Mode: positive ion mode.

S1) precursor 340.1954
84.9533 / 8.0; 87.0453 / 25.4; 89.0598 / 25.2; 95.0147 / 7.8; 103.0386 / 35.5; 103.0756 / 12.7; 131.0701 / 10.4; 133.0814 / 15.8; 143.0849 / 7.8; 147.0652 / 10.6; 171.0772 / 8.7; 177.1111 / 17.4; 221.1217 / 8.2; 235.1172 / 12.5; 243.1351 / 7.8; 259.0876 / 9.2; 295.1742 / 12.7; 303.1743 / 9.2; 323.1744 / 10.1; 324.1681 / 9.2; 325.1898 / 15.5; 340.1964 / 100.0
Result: Ion formula probably C14H30NO8+. A better scan would help confirm this. RT 2.6 min.

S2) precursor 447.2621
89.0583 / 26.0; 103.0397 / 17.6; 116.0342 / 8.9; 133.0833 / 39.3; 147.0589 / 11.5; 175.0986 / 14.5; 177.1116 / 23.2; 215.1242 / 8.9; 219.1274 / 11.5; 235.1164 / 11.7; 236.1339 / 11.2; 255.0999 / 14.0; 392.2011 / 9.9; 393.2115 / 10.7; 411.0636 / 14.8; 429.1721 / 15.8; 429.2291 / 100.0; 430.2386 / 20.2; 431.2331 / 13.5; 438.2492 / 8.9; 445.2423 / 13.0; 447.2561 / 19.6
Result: Small ions: 116.0342 C4H6NO3+, 103.0397 C4H7O3+. Candidate ion formulas, none certain: C20H39N4O5S+, score 0.27. RT 2.7 min.

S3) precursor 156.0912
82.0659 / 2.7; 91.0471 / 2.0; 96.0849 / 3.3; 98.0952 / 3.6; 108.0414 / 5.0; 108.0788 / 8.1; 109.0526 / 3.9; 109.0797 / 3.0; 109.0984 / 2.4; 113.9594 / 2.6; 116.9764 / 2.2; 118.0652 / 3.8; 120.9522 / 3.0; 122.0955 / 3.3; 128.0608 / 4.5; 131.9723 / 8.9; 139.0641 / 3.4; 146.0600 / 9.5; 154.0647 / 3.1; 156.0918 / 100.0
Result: Mass differences fit NH3 to 139.0641, C2H4 to 128.0608. Small ions: 82.0659 C5H8N+. RT 2.7 min.

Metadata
Sample origin: Homo sapiens
MS platform: maXis
Study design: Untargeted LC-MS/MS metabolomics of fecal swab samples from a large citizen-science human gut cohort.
Material: feces
Extract: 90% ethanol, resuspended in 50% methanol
Project: AmericanGut3K dataset
Tags: Fecal
